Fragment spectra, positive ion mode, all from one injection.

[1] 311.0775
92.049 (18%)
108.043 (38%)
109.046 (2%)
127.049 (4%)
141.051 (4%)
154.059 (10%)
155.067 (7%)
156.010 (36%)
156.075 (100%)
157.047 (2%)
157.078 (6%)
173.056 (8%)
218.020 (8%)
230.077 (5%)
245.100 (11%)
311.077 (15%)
Best ion formula, uncertain: C12H15N4O4S+. This scan alone may not settle the call. Much of the strong signal is not assigned to this ion. Retention 4.3 min.

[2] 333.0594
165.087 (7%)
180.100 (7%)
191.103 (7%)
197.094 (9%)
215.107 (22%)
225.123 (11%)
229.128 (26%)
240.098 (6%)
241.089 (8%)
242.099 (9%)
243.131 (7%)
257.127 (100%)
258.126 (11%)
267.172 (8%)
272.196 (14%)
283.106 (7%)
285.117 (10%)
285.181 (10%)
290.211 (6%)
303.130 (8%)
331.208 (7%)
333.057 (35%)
Best ion formula, uncertain: C12H14N4NaO4S+. This ion alone may not settle the call. Much of the strong signal is not assigned to this ion. Retention 4.3 min.

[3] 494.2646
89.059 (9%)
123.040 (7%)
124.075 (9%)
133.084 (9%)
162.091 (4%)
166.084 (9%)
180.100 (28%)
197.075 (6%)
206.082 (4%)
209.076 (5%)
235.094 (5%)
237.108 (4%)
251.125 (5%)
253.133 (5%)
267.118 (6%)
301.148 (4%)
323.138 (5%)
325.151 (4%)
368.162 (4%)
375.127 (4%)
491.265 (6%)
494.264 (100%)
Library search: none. No confident formula. By mass alone: 89.059 C4H9O2+. Retention 4.4 min.

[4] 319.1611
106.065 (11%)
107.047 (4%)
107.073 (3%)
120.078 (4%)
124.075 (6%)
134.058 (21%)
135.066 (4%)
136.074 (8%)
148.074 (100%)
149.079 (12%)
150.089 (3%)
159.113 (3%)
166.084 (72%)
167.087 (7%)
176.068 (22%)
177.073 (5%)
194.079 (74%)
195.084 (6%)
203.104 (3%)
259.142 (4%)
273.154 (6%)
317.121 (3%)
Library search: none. Tentative formulas, best first: C12H23N4O6+ (score 0.28, explains 94%). Retention 4.4 min.

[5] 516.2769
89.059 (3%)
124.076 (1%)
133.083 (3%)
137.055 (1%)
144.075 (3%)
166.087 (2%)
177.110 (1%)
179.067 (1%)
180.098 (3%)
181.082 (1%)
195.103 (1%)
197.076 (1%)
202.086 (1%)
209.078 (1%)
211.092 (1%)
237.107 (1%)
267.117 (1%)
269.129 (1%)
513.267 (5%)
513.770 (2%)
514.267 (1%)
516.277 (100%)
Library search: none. No confident formula. By mass alone: 144.075 C5H10N3O2+, 89.059 C4H9O2+. Retention 4.4 min.

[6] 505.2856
89.059 (77%) C4H9O2+
123.040 (20%)
124.072 (13%)
133.085 (100%) C6H13O3+
134.086 (12%)
137.057 (11%)
144.076 (15%)
166.086 (27%)
177.110 (64%)
179.107 (13%) C11H15O2+
180.099 (73%)
181.080 (14%)
197.079 (17%)
202.063 (49%)
209.075 (13%)
211.090 (13%)
221.133 (17%) C17H17+
223.094 (16%) C12H15O4+
295.113 (11%)
297.123 (12%)
301.149 (12%) C11H25O9+
303.167 (27%)
Composition C21H45O13+; not identified further. This scan alone may not settle the call. Retention 4.4 min.

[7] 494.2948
73.029 (10%) C3H5O2+
80.054 (15%)
87.043 (9%) C4H7O2+
89.059 (52%)
102.066 (21%)
124.076 (25%) C7H10NO+
133.085 (61%)
139.075 (12%) C8H11O2+
166.087 (16%) C9H12NO2+
177.112 (18%)
180.100 (100%)
195.096 (13%)
209.080 (18%)
211.094 (13%)
251.121 (11%)
253.137 (15%)
267.115 (17%) C21H15+
269.127 (11%)
271.117 (9%) C17H19OS+
303.164 (12%) C15H27O4S+
323.145 (11%)
368.158 (12%)
Best ion formula, uncertain: C27H44NO5S+. This scan alone may not settle the call. Retention 4.4 min.

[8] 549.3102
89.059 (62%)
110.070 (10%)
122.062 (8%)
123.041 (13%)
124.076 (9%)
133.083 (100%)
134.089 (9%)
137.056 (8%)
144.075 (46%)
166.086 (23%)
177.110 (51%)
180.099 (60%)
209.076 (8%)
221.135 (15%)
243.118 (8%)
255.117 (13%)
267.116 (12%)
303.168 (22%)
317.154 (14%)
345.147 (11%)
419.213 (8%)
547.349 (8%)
Best ion formula, uncertain: C23H49O14+. This scan alone may not settle the call. Much of the strong signal is not assigned to this ion. Retention 4.5 min.

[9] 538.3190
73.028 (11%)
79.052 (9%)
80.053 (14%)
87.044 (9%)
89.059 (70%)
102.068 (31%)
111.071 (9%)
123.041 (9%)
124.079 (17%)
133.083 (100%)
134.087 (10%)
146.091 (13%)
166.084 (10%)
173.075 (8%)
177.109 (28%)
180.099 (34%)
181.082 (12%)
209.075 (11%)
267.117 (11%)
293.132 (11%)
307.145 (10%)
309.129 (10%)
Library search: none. No confident formula. By mass alone: 146.091 C5H12N3O2+, 89.059 C4H9O2+, 87.044 C4H7O2+, 73.028 C3H5O2+. Retention 4.5 min.

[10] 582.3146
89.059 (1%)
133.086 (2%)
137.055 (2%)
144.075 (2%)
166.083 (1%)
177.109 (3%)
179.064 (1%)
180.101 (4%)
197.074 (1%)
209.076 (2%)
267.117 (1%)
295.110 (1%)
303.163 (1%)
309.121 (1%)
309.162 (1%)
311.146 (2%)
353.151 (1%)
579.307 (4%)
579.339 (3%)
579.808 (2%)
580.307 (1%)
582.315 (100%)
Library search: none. No confident formula. By mass alone: 89.059 C4H9O2+. Retention 4.5 min.

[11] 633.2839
123.039 (5%)
180.100 (6%)
210.079 (4%)
269.132 (4%)
329.152 (5%)
341.155 (4%)
343.124 (3%)
343.157 (4%)
345.143 (8%)
376.166 (4%)
436.181 (12%)
437.180 (4%) C23H25N4O5+
450.198 (26%)
451.199 (8%)
465.219 (22%)
466.221 (3%)
491.195 (7%)
508.201 (100%) C28H30NO8+
509.207 (80%)
510.213 (31%)
511.215 (5%)
633.283 (31%)
Best ion formula, uncertain: C34H41N4O8+. Retention 4.6 min.

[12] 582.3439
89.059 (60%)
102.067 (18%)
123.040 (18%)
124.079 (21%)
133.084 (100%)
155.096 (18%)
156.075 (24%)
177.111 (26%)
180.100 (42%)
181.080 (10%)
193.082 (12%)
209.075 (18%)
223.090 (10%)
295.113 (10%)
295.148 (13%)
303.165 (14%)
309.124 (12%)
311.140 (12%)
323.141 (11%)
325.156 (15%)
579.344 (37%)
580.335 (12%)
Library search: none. No confident formula. By mass alone: 89.059 C4H9O2+. Retention 4.6 min.

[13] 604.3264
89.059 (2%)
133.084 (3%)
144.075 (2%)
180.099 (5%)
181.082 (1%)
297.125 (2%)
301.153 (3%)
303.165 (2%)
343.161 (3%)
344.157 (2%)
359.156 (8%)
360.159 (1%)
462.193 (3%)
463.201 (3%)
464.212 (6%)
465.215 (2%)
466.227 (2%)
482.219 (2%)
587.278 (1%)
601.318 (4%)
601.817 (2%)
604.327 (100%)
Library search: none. No confident formula. By mass alone: 144.075 C5H10N3O2+, 89.059 C4H9O2+. Retention 4.6 min.

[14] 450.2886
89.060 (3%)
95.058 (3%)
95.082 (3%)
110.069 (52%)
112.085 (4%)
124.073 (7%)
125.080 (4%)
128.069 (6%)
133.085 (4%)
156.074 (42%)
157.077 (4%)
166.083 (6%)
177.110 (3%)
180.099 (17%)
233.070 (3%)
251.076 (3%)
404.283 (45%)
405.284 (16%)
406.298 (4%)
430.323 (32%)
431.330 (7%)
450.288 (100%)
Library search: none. No confident formula. Losses from the precursor: CH2O2 to 404.283. By mass alone: 89.060 C4H9O2+. Retention 4.7 min.

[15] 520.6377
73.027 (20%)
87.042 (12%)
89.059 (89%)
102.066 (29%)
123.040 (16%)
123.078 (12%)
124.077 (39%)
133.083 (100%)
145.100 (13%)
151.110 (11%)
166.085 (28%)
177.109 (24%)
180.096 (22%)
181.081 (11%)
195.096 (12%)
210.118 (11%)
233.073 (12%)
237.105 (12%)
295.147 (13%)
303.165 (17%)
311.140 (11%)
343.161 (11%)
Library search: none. No confident formula. By mass alone: 124.077 C7H10NO+, 89.059 C4H9O2+. Retention 4.8 min.

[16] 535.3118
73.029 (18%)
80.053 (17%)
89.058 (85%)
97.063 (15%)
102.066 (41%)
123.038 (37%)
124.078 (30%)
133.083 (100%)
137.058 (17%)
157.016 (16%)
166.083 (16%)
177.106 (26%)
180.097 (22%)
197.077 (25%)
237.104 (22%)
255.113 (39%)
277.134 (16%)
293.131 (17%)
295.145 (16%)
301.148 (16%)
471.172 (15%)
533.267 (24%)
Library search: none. No confident formula. By mass alone: 89.058 C4H9O2+, 73.029 C3H5O2+. Retention 4.9 min.

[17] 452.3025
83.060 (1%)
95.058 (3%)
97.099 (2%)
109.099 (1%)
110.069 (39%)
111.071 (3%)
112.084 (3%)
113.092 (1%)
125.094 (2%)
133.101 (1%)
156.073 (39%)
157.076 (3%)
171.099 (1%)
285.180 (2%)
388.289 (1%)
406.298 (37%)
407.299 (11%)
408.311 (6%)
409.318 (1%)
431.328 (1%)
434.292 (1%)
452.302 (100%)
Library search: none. No confident formula. Losses from the precursor: CO2 to 408.311, CH2O2 to 406.298. Retention 4.9 min.

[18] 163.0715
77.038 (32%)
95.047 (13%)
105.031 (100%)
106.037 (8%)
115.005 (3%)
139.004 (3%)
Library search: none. No confident formula. Retention 5.0 min.

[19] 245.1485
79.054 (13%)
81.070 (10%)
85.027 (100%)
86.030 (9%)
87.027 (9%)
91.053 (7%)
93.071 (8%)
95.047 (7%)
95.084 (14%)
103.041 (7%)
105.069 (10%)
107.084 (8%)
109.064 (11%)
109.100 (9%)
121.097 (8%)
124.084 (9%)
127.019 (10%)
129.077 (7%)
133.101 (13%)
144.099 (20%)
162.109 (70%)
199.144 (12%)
Best ion formula, uncertain: C11H21N2O4+. This spectrum alone may not be enough to confirm it. Much of the strong signal is not assigned to this ion. Retention 5.1 min.

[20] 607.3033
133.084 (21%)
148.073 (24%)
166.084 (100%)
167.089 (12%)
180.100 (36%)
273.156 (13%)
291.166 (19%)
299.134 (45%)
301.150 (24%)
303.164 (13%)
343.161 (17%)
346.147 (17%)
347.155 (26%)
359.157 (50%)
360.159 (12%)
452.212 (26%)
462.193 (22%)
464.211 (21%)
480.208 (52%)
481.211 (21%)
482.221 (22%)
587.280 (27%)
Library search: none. No confident formula. Retention 5.2 min.

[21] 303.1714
120.080 (4%)
124.076 (7%) C7H10NO+
138.092 (3%)
148.075 (12%) C9H10NO+
166.087 (13%) C9H12NO2+
174.092 (3%)
180.102 (11%) C10H14NO2+
198.129 (5%) C14H16N+
202.122 (5%) C13H16NO+
213.105 (6%)
214.111 (5%)
215.118 (20%) C13H15N2O+ (C4H8O2 lost)
215.155 (8%) C14H19N2+ (C3H4O3 lost)
226.123 (8%) C15H16NO+ (C2H7NO2 lost)
228.127 (13%)
229.133 (8%) C14H17N2O+ (C3H6O2 lost)
230.141 (14%)
231.149 (3%)
243.150 (100%) C15H19N2O+ (C2H4O2 lost)
244.153 (18%)
288.149 (3%)
303.171 (23%) C17H23N2O3+ (precursor)
Tentatively CCC1=C(C)C(=O)NC1=Cc1[nH]c(C)c(CCC(=O)O)c1C or a related isomer (C17H22N2O3, [M+H]+). Likely class: Tetrapyrroles and derivatives. Retention 5.3 min.
Possible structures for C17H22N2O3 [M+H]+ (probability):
  CCC1=C(C)C(=O)NC1=Cc1[nH]c(C)c(CCC(=O)O)c1C (0.20)
  CCC1=C(CC)C(=Cc2[nH]cc(CCC(=O)O)c2C)NC1=O (0.04)
  CCC1=C(C)C(=O)NC1=Cc1cc(C)c(CCCC(=O)O)[nH]1 (0.03)
  other (0.73)

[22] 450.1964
120.011 (7%) C3H6NO2S+
180.103 (18%) C10H14NO2+
215.108 (12%)
221.063 (24%) C12H13O2S+
223.083 (6%)
223.110 (6%) C16H15O+
225.129 (7%)
235.081 (17%) C13H15O2S+
241.124 (7%)
245.064 (6%) C14H13O2S+
247.080 (13%) C14H15O2S+
255.178 (6%) C15H27OS+
273.185 (7%) C18H25O2+
275.109 (9%) C16H19O2S+
281.154 (6%)
283.171 (65%)
284.176 (25%)
285.185 (7%) C19H25O2+
315.141 (12%)
317.159 (100%) C19H25O2S+
318.161 (18%)
363.166 (12%)
Likely formula C23H31NO6S ([M+H]+, ion C23H32NO6S+). Retention 5.3 min.

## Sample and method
Organism or sample type: Homo sapiens
Instrument: maXis
This injection: extract: 90% ethanol, resuspended in 50% methanol; method: C18 RP-UHPLC, positive ESI, Bruker maXis Impact HD; material: feces (swab extract)
Project: feeding study
Repository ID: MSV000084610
